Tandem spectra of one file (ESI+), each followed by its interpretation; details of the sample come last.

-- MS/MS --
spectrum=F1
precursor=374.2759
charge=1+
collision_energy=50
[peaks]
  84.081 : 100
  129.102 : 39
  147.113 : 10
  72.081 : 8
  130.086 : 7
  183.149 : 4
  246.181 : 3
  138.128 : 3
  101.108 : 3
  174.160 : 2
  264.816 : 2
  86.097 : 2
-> Tentatively lysylvalyllysine, CC(C)C(NC(=O)C(N)CCCCN)C(=O)NC(CCCCN)C(=O)O or a related isomer (C17H35N5O4, [M+H]+). Class: Polypeptides. Observed at 15.8 min.
Possible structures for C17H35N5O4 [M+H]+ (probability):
- lysylvalyllysine, CC(C)C(NC(=O)C(N)CCCCN)C(=O)NC(CCCCN)C(=O)O: 0.52
- something else: 0.48
Peak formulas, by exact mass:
- m/z 183.149 C10H19N2O+ (loss of C7H17N3O3)
- m/z 147.113 C6H15N2O2+
- m/z 130.086 C6H12NO2+
- m/z 129.102 C6H13N2O+
- m/z 84.081 C5H10N+
- m/z 72.081 C4H10N+

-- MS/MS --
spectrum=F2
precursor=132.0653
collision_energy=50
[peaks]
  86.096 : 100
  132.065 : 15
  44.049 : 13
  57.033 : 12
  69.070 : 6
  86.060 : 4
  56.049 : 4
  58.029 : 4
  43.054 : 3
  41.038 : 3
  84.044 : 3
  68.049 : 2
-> Composition C5H10NO3+; not identified further. Some main peaks are unassigned, so the spectrum may be mixed. The spectrum may be mixed. Observed at 15.8 min.

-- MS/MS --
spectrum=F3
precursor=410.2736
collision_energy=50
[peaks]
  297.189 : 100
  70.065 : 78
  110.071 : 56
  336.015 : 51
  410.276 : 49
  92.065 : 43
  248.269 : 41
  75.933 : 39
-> Ion C18H37N5NaO4+, likely [M+Na]+ of C18H37N5O4; structure open. A better scan would help confirm this. Observed at 15.8 min.
Possible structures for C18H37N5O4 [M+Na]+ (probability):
- Lys-Lys-Ile, CCC(C)C(NC(=O)C(CCCCN)NC(=O)C(N)CCCCN)C(=O)O: 0.11
- Lys-Lys-Leu, CC(C)CC(NC(=O)C(CCCCN)NC(=O)C(N)CCCCN)C(=O)O: 0.04
- something else: 0.85
Peak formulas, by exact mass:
- m/z 410.276 precursor
- m/z 297.189 C12H26N4NaO3+ (loss of C6H11NO)
- m/z 110.071 C5H8N3+
- m/z 70.065 C4H8N+

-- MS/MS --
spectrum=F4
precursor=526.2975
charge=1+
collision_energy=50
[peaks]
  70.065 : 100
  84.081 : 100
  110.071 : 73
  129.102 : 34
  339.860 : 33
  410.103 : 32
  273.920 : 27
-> Ion C23H40N7O7+, likely [M+H]+ of C23H39N7O7; structure open. Class: Polypeptides. A better scan would help confirm this. Observed at 15.8 min.
Possible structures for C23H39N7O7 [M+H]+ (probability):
- CCC(C)C(NC(=O)C(Cc1cnc[nH]1)NC(=O)C(N)CCCCN)C(=O)NC(CCC(=O)O)C(=O)O (in silico): 0.08
- CC(C)CC(NC(=O)C(Cc1cnc[nH]1)NC(=O)C(N)CCCCN)C(=O)NC(CCC(=O)O)C(=O)O (in silico): 0.07
- something else: 0.85
Peak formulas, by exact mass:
- m/z 129.102 C6H13N2O+
- m/z 110.071 C5H8N3+
- m/z 84.081 C5H10N+
- m/z 70.065 C4H8N+

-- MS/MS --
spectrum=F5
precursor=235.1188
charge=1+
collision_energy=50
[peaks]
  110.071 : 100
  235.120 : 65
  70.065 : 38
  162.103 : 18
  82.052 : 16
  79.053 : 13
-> Likely Cyclo(his-pro), O=C1C(Cc2cnc[nH]2)N=C(O)C2CCCN12 (C11H14N4O2, [M+H]+). Class: Carboxylic acids and derivatives. Observed at 15.8 min.
Possible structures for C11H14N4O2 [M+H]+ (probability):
- Cyclo(his-pro), O=C1C(Cc2cnc[nH]2)N=C(O)C2CCCN12: 0.85
- something else: 0.15
Peak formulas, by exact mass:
- m/z 235.120 precursor
- m/z 162.103 C9H12N3+ (loss of C2H3NO2)
- m/z 110.071 C5H8N3+ histidine immonium
- m/z 70.065 C4H8N+ pyrrolinium (proline/pyrrolidine immonium)

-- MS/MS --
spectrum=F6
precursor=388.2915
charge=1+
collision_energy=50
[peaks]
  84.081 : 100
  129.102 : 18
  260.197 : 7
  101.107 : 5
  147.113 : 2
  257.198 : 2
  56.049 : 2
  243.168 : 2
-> Ion C18H38N5O4+, likely [M+H]+ of C18H37N5O4; structure open. Observed at 15.8 min.
Possible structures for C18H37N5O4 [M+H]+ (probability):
- lysylleucyllysine, CC(C)CC(NC(=O)C(N)CCCCN)C(=O)NC(CCCCN)C(=O)O: 0.13
- leucyllysyllysine, CC(C)CC(N)C(=O)NC(CCCCN)C(=O)NC(CCCCN)C(=O)O: 0.04
- lysylisoleucyllysine, CCC(C)C(NC(=O)C(N)CCCCN)C(=O)NC(CCCCN)C(=O)O: 0.04
- something else: 0.79
Peak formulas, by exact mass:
- m/z 260.197 C12H26N3O3+ (loss of C6H12N2O)
- m/z 129.102 C6H13N2O+
- m/z 101.107 C5H13N2+
- m/z 84.081 C5H10N+

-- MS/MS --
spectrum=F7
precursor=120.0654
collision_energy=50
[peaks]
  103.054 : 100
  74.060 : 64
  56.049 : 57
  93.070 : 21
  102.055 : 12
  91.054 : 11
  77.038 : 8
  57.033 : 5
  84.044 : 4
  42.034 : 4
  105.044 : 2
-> Composition C4H10NO3+; not identified further. Class: Carboxylic acids and derivatives. Observed at 15.8 min.
Peak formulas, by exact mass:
- m/z 102.055 C4H8NO2+ (loss of H2O)
- m/z 74.060 C3H8NO+ (loss of CH2O2)
- m/z 57.033 C3H5O+ (loss of CH5NO2)
- m/z 56.049 C3H6N+ (loss of CH2O2 + H2O)

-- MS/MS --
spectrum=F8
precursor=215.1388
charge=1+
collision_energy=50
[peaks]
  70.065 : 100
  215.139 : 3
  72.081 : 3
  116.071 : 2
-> [M+H]+ of C10H18N2O3; probably H-Pro-Val-OH, CC(C)C(NC(=O)C1CCCN1)C(=O)O or a near isomer. Class: Carboxylic acids and derivatives. Observed at 15.8 min.
Possible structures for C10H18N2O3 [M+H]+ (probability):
- H-Pro-Val-OH, CC(C)C(NC(=O)C1CCCN1)C(=O)O: 0.78
- something else: 0.22
Peak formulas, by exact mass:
- m/z 215.139 precursor
- m/z 70.065 C4H8N+ (loss of C6H11NO3)

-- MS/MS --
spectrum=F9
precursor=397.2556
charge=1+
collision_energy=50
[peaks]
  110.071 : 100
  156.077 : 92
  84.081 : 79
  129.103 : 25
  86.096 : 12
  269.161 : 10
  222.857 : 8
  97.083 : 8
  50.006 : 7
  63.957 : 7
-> Tentatively CC(C)CC(NC(=O)C(Cc1cnc[nH]1)NC(=O)C(N)CCCCN)C(=O)O or a related isomer (C18H32N6O4, [M+H]+). Class: Polypeptides. Observed at 15.8 min.
Peak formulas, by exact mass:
- m/z 269.161 C12H21N4O3+ (loss of C6H12N2O)
- m/z 156.077 C6H10N3O2+
- m/z 129.103 C6H13N2O+
- m/z 110.071 C5H8N3+
- m/z 86.096 C5H12N+
- m/z 84.081 C5H10N+

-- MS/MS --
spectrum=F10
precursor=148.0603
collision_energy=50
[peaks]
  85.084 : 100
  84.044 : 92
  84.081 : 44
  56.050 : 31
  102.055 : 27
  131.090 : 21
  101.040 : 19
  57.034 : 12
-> Composition C5H10NO4+; not identified further. May be an in-source fragment. The spectrum may be mixed. Observed at 15.8 min.

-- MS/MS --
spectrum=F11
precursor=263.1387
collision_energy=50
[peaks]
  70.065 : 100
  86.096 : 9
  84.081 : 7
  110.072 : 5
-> Ion C14H19N2O3+, likely [M+H]+ of C14H18N2O3; structure open. Observed at 15.8 min.
Peak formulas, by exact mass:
- m/z 86.096 C5H12N+ (loss of C9H7NO3)
- m/z 84.081 C5H10N+ (loss of C9H9NO3)
- m/z 70.065 C4H8N+ (loss of C10H11NO3)

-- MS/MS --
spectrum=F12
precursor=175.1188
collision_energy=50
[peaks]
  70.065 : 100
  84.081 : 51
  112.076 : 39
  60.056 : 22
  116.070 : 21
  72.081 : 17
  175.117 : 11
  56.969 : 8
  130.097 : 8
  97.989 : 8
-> Likely Arginine, NC(N)=NCCCC(N)C(=O)O (C6H14N4O2, [M+H]+). Class: Carboxylic acids and derivatives. The spectrum may be mixed. Observed at 15.8 min.
Possible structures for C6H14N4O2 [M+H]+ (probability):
- Arginine, NC(N)=NCCCC(N)C(=O)O: 0.79
- something else: 0.21
Peak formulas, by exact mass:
- m/z 175.117 precursor
- m/z 130.097 C5H12N3O+ (loss of CH3NO)
- m/z 116.070 C5H10NO2+ (loss of CH5N3)
- m/z 84.081 C5H10N+ (loss of CH5N3O2)
- m/z 72.081 C4H10N+ (loss of C2H5N3O2)
- m/z 70.065 C4H8N+ (loss of C2H7N3O2)

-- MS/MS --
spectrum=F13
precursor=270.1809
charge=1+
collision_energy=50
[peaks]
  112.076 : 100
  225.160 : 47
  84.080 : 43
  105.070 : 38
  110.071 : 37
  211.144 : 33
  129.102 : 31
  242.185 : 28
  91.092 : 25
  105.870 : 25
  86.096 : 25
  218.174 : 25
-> Composition C13H24N3O3+; not identified further. Class: Carboxylic acids and derivatives. A better scan would help confirm this. Observed at 15.8 min.
Peak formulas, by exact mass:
- m/z 225.160 C12H21N2O2+ (loss of CH3NO)
- m/z 211.144 C11H19N2O2+ (loss of C2H5NO)
- m/z 129.102 C6H13N2O+ (loss of C7H11NO2)
- m/z 112.076 C6H10NO+ (loss of C7H14N2O2)
- m/z 110.071 C5H8N3+ (loss of C8H16O3)
- m/z 105.070 C8H9+ (loss of C5H15N3O3)
- m/z 86.096 C5H12N+ (loss of C8H12N2O3)
- m/z 84.080 C5H10N+ (loss of C8H14N2O3)

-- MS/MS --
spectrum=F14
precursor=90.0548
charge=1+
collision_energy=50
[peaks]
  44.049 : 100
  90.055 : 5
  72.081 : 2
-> [M+H]+ of C3H7NO2; best candidate, uncertain: Alanine, CC(N)C(=O)O. Class: Carboxylic acids and derivatives. Observed at 15.8 min.
Possible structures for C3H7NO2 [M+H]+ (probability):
- Alanine, CC(N)C(=O)O: 0.51
- Sarcosine, CNCC(=O)O: 0.13
- something else: 0.36
Peak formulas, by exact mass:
- m/z 90.055 precursor
- m/z 44.049 C2H6N+ (loss of CH2O2)

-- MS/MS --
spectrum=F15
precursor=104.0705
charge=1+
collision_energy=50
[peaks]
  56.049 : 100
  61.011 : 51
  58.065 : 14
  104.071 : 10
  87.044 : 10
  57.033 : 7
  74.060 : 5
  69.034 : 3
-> Ion C4H10NO2+, likely [M+H]+ of C4H9NO2; structure open. Observed at 15.8 min.
Possible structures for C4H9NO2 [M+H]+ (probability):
- (3-aminooxetan-3-yl)methanol, NC1(CO)COC1: 0.11
- something else: 0.89
Peak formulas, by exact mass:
- m/z 104.071 precursor
- m/z 87.044 C4H7O2+ (loss of NH3)
- m/z 74.060 C3H8NO+ (loss of CH2O)
- m/z 58.065 C3H8N+ (loss of CH2O2)
- m/z 57.033 C3H5O+ (loss of CH5NO)
- m/z 56.049 C3H6N+ (loss of CH4O2)

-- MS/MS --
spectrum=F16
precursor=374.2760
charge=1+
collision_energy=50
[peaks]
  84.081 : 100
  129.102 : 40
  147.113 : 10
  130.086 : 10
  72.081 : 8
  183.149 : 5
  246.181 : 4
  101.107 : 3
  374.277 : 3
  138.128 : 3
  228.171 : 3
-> Tentatively lysylvalyllysine, CC(C)C(NC(=O)C(N)CCCCN)C(=O)NC(CCCCN)C(=O)O or a related isomer (C17H35N5O4, [M+H]+). Class: Polypeptides. Observed at 15.9 min.
Possible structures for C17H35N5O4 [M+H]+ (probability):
- lysylvalyllysine, CC(C)C(NC(=O)C(N)CCCCN)C(=O)NC(CCCCN)C(=O)O: 0.52
- something else: 0.48
Peak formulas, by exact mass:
- m/z 374.277 precursor
- m/z 246.181 C11H24N3O3+ (loss of C6H12N2O)
- m/z 183.149 C10H19N2O+ (loss of C7H17N3O3)
- m/z 147.113 C6H15N2O2+
- m/z 130.086 C6H12NO2+
- m/z 129.102 C6H13N2O+
- m/z 84.081 C5H10N+
- m/z 72.081 C4H10N+

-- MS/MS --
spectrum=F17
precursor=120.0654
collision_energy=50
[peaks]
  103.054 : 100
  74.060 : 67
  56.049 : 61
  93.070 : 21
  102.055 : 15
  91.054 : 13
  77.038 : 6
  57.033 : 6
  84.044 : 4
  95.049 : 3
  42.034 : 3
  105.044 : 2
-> Composition C4H10NO3+; not identified further. Class: Carboxylic acids and derivatives. Observed at 15.9 min.
Peak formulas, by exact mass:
- m/z 102.055 C4H8NO2+ (loss of H2O)
- m/z 84.044 C4H6NO+ (loss of 2 H2O)
- m/z 74.060 C3H8NO+ (loss of CH2O2)
- m/z 57.033 C3H5O+ (loss of CH5NO2)
- m/z 56.049 C3H6N+ (loss of CH2O2 + H2O)

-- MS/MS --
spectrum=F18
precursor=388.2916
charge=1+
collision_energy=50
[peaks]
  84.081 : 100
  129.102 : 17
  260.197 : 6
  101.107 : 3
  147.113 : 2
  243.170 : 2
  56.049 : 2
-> Ion C18H38N5O4+, likely [M+H]+ of C18H37N5O4; structure open. Observed at 15.9 min.
Possible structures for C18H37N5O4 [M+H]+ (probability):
- lysylleucyllysine, CC(C)CC(NC(=O)C(N)CCCCN)C(=O)NC(CCCCN)C(=O)O: 0.13
- leucyllysyllysine, CC(C)CC(N)C(=O)NC(CCCCN)C(=O)NC(CCCCN)C(=O)O: 0.04
- lysylisoleucyllysine, CCC(C)C(NC(=O)C(N)CCCCN)C(=O)NC(CCCCN)C(=O)O: 0.04
- something else: 0.79
Peak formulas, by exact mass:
- m/z 260.197 C12H26N3O3+ (loss of C6H12N2O)
- m/z 129.102 C6H13N2O+
- m/z 84.081 C5H10N+

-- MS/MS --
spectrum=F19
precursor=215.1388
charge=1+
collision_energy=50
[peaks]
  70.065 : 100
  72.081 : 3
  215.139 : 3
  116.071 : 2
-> [M+H]+ of C10H18N2O3; probably H-Pro-Val-OH, CC(C)C(NC(=O)C1CCCN1)C(=O)O or a near isomer. Class: Carboxylic acids and derivatives. Observed at 15.9 min.
Possible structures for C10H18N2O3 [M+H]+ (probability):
- H-Pro-Val-OH, CC(C)C(NC(=O)C1CCCN1)C(=O)O: 0.78
- something else: 0.22
Peak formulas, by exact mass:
- m/z 215.139 precursor
- m/z 70.065 C4H8N+ (loss of C6H11NO3)

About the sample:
Source: Escherichia coli
Mass spectrometer: Thermo Orbitrap Exploris 240
Dose: 4x MIC
Strain: clinical isolate
Time: 0 h
Material: culture supernatant
Study: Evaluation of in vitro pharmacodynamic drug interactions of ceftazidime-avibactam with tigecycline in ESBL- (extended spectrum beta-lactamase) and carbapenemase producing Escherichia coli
